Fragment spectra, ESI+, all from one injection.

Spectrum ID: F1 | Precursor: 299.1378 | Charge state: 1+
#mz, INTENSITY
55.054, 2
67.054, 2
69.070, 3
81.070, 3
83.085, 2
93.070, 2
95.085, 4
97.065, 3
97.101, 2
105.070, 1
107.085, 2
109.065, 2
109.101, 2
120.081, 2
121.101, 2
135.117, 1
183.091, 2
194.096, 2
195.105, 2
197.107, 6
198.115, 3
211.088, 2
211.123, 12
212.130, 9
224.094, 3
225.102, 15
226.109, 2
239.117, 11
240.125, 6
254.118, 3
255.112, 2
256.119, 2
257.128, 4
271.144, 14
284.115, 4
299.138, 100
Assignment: C17H19N2O3+; most likely C17H18N2O3 as [M+H]+. No structure assigned. It comes off at 3.6 min.
Assigned peaks: 299.138 precursor | 284.115 C16H16N2O3+• | 271.144 C16H19N2O2+ | 257.128 C15H17N2O2+ | 255.112 C15H15N2O2+ | 254.118 C16H16NO2+ | 240.125 C15H16N2O+• | 239.117 C15H15N2O+ | 226.109 C14H14N2O+• | 225.102 C14H13N2O+ | 224.094 C14H12N2O+• | 212.130 C14H16N2+• | 211.123 C14H15N2+ | 198.115 C13H14N2+• | 197.107 C13H13N2+ | 195.105 C14H13N+• | 194.096 C14H12N+ | 183.091 C12H11N2+ | 135.117 C10H15+ | 121.101 C9H13+ | 120.081 C8H10N+ | 109.101 C8H13+ | 109.065 C7H9O+ | 107.085 C8H11+ | 105.070 C8H9+ | 97.101 C7H13+ | 97.065 C6H9O+ | 95.085 C7H11+ | 93.070 C7H9+ | 83.085 C6H11+ | 81.070 C6H9+ | 69.070 C5H9+ | 67.054 C5H7+ | 55.054 C4H7+

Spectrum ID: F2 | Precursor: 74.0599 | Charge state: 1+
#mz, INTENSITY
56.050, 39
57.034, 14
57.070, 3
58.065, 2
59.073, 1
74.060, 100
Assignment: [M+H]+ of C3H7NO; best candidate, uncertain: Aminoacetone, CC(=O)CN. It comes off at 3.6 min.
Assigned peaks: 74.060 precursor | 57.034 C3H5O+ | 56.050 C3H6N+
Structure candidates for C3H7NO [M+H]+, most likely first: Aminoacetone, CC(=O)CN: 0.52 | none of these: 0.48

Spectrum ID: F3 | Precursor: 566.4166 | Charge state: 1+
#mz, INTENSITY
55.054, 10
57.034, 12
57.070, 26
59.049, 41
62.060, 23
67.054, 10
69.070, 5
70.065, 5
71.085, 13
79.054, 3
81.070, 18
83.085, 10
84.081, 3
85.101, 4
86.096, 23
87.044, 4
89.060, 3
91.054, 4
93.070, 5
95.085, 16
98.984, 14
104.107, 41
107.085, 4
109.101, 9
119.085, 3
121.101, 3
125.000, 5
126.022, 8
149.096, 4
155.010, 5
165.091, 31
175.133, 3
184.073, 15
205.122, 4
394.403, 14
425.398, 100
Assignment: Tentative composition C29H61NO7P+. Likely class: Glycerophospholipids. It comes off at 3.7 min.
Assigned peaks: 425.398 C27H53O3+ | 394.403 C26H52NO+ | 184.073 C5H15NO4P+ | 165.091 C10H13O2+ | 155.010 C3H8O5P+ | 125.000 C2H6O4P+ | 109.101 C8H13+ | 104.107 C5H14NO+ | 98.984 H4O4P+ | 95.085 C7H11+ | 93.070 C7H9+ | 87.044 C4H7O2+ | 86.096 C5H12N+ | 83.085 C6H11+ | 81.070 C6H9+ | 71.085 C5H11+ | 70.065 C4H8N+ | 69.070 C5H9+ | 67.054 C5H7+ | 62.060 C2H8NO+ | 59.049 C3H7O+ | 57.070 C4H9+ | 57.034 C3H5O+ | 55.054 C4H7+

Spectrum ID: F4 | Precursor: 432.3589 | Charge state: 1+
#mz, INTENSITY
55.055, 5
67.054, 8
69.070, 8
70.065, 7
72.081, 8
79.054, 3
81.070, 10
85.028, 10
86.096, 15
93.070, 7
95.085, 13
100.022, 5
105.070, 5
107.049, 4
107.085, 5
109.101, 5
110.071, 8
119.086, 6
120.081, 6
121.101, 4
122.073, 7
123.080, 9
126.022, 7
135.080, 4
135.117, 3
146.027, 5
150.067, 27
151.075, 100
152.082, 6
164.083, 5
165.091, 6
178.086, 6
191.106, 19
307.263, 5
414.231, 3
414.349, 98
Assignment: Precursor loses H2O to 414.349. Fragments with one fitting formula: 165.091 C10H13O2+, 151.075 C9H11O2+, 123.080 C8H11O+, 120.081 C8H10N+, 119.086 C9H11+, 110.071 C5H8N3+, 105.070 C8H9+, 95.085 C7H11+, 93.070 C7H9+, 86.096 C5H12N+, 85.028 C4H5O2+, 81.070 C6H9+, 72.081 C4H10N+, 70.065 C4H8N+, 69.070 C5H9+, 67.054 C5H7+, 55.055 C4H7+. Tentative formulas, best first: C24H51NO3P+, score 0.18. It comes off at 3.7 min.

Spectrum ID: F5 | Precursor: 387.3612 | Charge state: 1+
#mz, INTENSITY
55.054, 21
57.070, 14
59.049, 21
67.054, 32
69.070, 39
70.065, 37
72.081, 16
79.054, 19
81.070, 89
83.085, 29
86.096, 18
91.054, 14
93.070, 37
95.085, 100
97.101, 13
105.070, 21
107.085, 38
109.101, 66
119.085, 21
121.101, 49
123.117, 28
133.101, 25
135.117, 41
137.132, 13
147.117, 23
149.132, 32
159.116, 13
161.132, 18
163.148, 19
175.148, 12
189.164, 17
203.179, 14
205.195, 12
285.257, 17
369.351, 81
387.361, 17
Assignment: Precursor loses H2O to 369.351. Fragments with one fitting formula: 163.148 C12H19+, 161.132 C12H17+, 159.116 C12H15+, 149.132 C11H17+, 147.117 C11H15+, 137.132 C10H17+, 135.117 C10H15+, 133.101 C10H13+, 123.117 C9H15+, 121.101 C9H13+, 119.085 C9H11+, 109.101 C8H13+, 107.085 C8H11+, 105.070 C8H9+, 97.101 C7H13+, 95.085 C7H11+, 93.070 C7H9+, 91.054 C7H7+, 86.096 C5H12N+, 83.085 C6H11+, 81.070 C6H9+, 79.054 C6H7+, 72.081 C4H10N+, 70.065 C4H8N+, 69.070 C5H9+, 67.054 C5H7+, 59.049 C3H7O+, 57.070 C4H9+, 55.054 C4H7+. It comes off at 3.7 min.

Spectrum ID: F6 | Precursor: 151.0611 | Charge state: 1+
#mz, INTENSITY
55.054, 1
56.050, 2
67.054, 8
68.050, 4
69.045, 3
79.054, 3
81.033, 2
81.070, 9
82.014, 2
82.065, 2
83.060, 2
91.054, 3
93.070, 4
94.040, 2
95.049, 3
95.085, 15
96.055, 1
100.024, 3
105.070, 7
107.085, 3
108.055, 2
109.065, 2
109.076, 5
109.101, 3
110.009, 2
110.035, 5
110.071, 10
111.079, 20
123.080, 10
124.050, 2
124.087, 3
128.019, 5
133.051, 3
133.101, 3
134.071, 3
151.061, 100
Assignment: C6H7N4O+; most likely C6H6N4O as [M+H]+. No structure assigned. It comes off at 3.7 min.

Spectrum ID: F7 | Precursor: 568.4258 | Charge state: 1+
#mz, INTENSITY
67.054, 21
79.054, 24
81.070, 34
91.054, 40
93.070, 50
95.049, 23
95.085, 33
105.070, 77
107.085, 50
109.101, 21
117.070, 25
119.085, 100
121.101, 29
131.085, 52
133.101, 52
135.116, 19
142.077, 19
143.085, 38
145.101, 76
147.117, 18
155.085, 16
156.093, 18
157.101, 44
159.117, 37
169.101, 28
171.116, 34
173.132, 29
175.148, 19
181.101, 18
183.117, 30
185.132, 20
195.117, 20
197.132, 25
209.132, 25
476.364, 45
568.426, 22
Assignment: Fragments with one fitting formula: 173.132 C13H17+, 171.116 C13H15+, 169.101 C13H13+, 159.117 C12H15+, 157.101 C12H13+, 155.085 C12H11+, 147.117 C11H15+, 145.101 C11H13+, 143.085 C11H11+, 135.116 C10H15+, 133.101 C10H13+, 131.085 C10H11+, 121.101 C9H13+, 119.085 C9H11+, 117.070 C9H9+, 109.101 C8H13+, 107.085 C8H11+, 105.070 C8H9+, 95.085 C7H11+, 95.049 C6H7O+, 93.070 C7H9+, 91.054 C7H7+, 81.070 C6H9+, 79.054 C6H7+, 67.054 C5H7+. It comes off at 3.7 min.

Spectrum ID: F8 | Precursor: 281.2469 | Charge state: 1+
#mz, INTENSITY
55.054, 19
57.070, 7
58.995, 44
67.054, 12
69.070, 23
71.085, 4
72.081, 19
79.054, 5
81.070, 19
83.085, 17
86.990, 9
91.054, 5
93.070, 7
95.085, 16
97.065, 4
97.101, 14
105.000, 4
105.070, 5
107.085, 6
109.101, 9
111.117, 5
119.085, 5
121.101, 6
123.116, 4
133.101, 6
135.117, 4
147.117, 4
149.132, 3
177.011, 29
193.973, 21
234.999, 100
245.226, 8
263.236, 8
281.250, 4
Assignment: The ion is C18H33O2+. Some main peaks are unassigned, so the spectrum may be mixed. It comes off at 3.7 min.

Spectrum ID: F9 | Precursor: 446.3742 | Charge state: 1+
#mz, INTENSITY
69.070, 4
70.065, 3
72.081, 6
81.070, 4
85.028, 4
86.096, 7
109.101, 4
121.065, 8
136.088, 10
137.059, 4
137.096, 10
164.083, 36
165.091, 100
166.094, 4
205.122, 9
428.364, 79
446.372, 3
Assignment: Precursor loses H2O to 428.364. Tentative formulas, best first: C27H48N3O2+, score 0.65. The first would be C27H47N3O2 as [M+H]+. If C27H48N3O2+: assigned ions: 428.364 C27H46N3O+, 205.122 C13H17O2+, 165.091 C10H13O2+, 137.096 C9H13O+, 121.065 C8H9O+, 86.096 C5H12N+, 72.081 C4H10N+, 69.070 C5H9+. It comes off at 3.7 min.

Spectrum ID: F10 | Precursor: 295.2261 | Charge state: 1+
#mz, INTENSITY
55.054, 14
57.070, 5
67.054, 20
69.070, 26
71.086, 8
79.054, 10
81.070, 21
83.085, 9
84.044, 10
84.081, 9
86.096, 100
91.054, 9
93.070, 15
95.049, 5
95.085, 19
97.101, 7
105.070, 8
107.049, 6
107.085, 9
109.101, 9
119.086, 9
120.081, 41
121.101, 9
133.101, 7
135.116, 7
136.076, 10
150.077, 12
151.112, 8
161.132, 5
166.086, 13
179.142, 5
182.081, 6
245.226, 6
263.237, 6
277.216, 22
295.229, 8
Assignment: Precursor loses H2O to 277.216. Fragments with one fitting formula: 161.132 C12H17+, 151.112 C10H15O+, 135.116 C10H15+, 133.101 C10H13+, 121.101 C9H13+, 119.086 C9H11+, 109.101 C8H13+, 107.085 C8H11+, 107.049 C7H7O+, 105.070 C8H9+, 97.101 C7H13+, 95.085 C7H11+, 95.049 C6H7O+, 93.070 C7H9+, 91.054 C7H7+, 86.096 C5H12N+, 84.081 C5H10N+, 84.044 C4H6NO+, 83.085 C6H11+, 81.070 C6H9+, 79.054 C6H7+, 71.086 C5H11+, 69.070 C5H9+, 67.054 C5H7+, 57.070 C4H9+, 55.054 C4H7+. It comes off at 3.7 min.

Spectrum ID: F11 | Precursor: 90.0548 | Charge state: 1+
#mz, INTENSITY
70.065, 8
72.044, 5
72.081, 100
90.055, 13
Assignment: The ion is C3H8NO2+. Some main peaks are unassigned, so the spectrum may be mixed. It comes off at 3.7 min.

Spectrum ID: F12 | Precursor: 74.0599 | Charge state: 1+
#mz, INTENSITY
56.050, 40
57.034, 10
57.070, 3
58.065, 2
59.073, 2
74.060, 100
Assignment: [M+H]+ of C3H7NO; best candidate, uncertain: Aminoacetone, CC(=O)CN. It comes off at 3.8 min.
Assigned peaks: 74.060 precursor | 57.034 C3H5O+ | 56.050 C3H6N+
Structure candidates for C3H7NO [M+H]+, most likely first: Aminoacetone, CC(=O)CN: 0.52 | none of these: 0.48

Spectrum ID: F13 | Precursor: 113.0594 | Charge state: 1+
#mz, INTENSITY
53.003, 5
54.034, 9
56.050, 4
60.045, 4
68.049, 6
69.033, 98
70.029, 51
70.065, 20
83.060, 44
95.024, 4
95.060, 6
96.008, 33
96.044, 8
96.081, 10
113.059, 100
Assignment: Fragments with one fitting formula: 83.060 C4H7N2+, 70.029 C3H4NO+, 69.033 C4H5O+, 68.049 C4H6N+, 54.034 C3H4N+. It comes off at 3.9 min.

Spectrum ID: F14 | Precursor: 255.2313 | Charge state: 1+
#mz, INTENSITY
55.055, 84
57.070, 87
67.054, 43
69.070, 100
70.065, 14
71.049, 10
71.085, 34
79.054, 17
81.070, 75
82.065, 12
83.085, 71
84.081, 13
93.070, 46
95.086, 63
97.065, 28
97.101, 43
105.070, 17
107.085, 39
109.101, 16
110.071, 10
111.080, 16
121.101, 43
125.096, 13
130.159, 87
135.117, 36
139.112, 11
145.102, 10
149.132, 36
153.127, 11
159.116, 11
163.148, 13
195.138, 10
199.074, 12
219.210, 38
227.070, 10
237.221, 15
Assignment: Precursor loses H2O to 237.221, 2 H2O to 219.210. Fragments with one fitting formula: 139.112 C9H15O+, 125.096 C8H13O+, 111.080 C7H11O+, 109.101 C8H13+, 97.101 C7H13+, 97.065 C6H9O+, 95.086 C7H11+, 83.085 C6H11+, 81.070 C6H9+, 71.085 C5H11+, 71.049 C4H7O+, 69.070 C5H9+, 67.054 C5H7+, 57.070 C4H9+, 55.055 C4H7+. It comes off at 4.0 min.

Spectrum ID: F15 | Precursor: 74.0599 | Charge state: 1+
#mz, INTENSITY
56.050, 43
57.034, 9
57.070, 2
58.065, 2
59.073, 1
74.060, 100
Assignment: [M+H]+ of C3H7NO; best candidate, uncertain: Aminoacetone, CC(=O)CN. It comes off at 4.0 min.
Assigned peaks: 74.060 precursor | 57.034 C3H5O+ | 56.050 C3H6N+
Structure candidates for C3H7NO [M+H]+, most likely first: Aminoacetone, CC(=O)CN: 0.52 | none of these: 0.48

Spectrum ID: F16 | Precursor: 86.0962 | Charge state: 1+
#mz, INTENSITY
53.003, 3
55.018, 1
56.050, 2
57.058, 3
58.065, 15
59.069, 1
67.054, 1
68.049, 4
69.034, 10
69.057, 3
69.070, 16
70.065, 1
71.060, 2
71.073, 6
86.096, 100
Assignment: C5H12N+; most likely C5H11N as [M+H]+. No structure assigned. Likely class: Organonitrogen compounds. It comes off at 4.0 min.
Assigned peaks: 86.096 precursor | 70.065 C4H8N+ | 69.070 C5H9+ | 58.065 C3H8N+ | 56.050 C3H6N+

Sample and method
Organism or sample type: Mus musculus
Acquired on: Q Exactive
Method: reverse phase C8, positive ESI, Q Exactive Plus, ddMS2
Treatment: uninfected control
Material: colon contents
Time: 89 days post infection
Dataset: Mice GIMap Large-Intestine Positive
MassIVE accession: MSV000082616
